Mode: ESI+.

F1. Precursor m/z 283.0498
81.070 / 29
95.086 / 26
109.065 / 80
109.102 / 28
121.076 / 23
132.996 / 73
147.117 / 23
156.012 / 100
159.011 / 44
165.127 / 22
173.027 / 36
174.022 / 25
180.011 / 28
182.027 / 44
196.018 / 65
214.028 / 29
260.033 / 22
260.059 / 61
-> Low-mass fragments fit 121.076 C7H9N2+, 109.065 C7H9O+, 95.086 C7H11+, 81.070 C6H9+. Formula candidates: C10H11N4O4S+ (70% of fragment height). It comes off at 5.7 min.

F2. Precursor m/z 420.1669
83.050 / 5 "C5H7O+"
85.102 / 3
105.034 / 11 "C7H5O+"
109.065 / 12 "C7H9O+"
125.096 / 13 "C8H13O+"
149.023 / 12 "C8H5O3+"
150.027 / 3
163.039 / 100 "C9H7O3+"
223.096 / 25 "C12H15O4+ loss of C9H11NO4"
252.081 / 16
270.091 / 12 "C19H12NO+ loss of C2H14O7"
279.104 / 4
338.114 / 3
356.128 / 49
371.112 / 6 "C20H19O7+ loss of CH7NO"
374.139 / 6
379.145 / 5
385.129 / 6 "C21H21O7+ loss of H2O + NH3"
-> Tentative composition C21H26NO8+. Another ion of the same compound would help confirm this. Confidence 0.79. It comes off at 5.8 min.

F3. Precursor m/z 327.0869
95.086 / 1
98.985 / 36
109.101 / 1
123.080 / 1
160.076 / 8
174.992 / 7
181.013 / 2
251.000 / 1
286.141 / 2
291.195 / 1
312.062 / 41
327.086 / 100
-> Ion C18H15O6+, likely [M+H]+ of C18H14O6; structure open. It comes off at 6.2 min.

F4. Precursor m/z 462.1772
110.060 / 33
121.065 / 19 "C8H9O+"
149.023 / 38 "C8H5O3+"
154.815 / 12
162.208 / 15
163.039 / 42 "C9H7O3+"
193.049 / 100 "C10H9O4+"
206.189 / 13
207.065 / 98 "C11H11O4+"
237.076 / 55 "C12H13O5+"
308.946 / 15
386.811 / 16
456.801 / 15
-> Tentative composition C23H28NO9+. Confidence 0.72. It comes off at 5.8 min.

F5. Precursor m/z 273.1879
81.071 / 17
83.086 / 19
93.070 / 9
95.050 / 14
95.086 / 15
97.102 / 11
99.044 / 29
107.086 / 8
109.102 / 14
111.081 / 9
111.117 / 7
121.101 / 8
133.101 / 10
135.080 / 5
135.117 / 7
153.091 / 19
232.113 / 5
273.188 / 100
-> Formula candidates: C15H29O2S+ (93% of fragment height). Assuming C15H29O2S+: fragment formulas: 153.091 C9H13O2+, 135.117 C10H15+, 135.080 C9H11O+, 133.101 C10H13+, 121.101 C9H13+, 111.117 C8H15+, 111.081 C7H11O+, 109.102 C8H13+, 107.086 C8H11+, 99.044 C5H7O2+, 97.102 C7H13+, 95.086 C7H11+, 95.050 C6H7O+, 93.070 C7H9+, 83.086 C6H11+, 81.071 C6H9+. It comes off at 6.0 min.

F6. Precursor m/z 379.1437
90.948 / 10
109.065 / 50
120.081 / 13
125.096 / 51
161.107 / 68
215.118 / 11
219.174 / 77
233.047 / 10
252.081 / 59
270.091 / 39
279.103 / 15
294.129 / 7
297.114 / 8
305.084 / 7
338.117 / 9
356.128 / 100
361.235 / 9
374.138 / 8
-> Low-mass fragments fit 161.107 C10H13N2+, 125.096 C8H13O+, 120.081 C8H10N+, 109.065 C7H9O+. It comes off at 5.8 min.

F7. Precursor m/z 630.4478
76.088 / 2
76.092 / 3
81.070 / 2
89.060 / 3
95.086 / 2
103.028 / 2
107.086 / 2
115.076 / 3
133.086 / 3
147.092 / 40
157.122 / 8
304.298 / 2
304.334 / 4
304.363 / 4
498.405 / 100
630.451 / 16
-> Mass differences fit C5H8O4 to 498.405. Low-mass fragments fit 157.122 C9H17O2+, 147.092 C9H11N2+. Formula candidates: C36H60N3O6+ (63% of fragment height). It comes off at 5.9 min.

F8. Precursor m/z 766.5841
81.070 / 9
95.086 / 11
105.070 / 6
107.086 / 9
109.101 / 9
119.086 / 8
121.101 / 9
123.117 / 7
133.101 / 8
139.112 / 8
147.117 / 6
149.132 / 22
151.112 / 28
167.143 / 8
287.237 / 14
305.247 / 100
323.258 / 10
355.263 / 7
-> Low-mass fragments fit 149.132 C11H17+, 147.117 C11H15+, 133.101 C10H13+, 123.117 C9H15+, 121.101 C9H13+, 119.086 C9H11+, 109.101 C8H13+, 107.086 C8H11+, 105.070 C8H9+, 95.086 C7H11+, 81.070 C6H9+. It comes off at 6.1 min.

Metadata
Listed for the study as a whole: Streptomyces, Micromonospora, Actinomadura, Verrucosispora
Mass spectrometer: Q Exactive
Run details: extract: ethyl acetate; strain: PTE-029; time: 7 days; method: Q Exactive, C18, positive mode; medium: medium A1; material: bacterial culture crude extract
Project: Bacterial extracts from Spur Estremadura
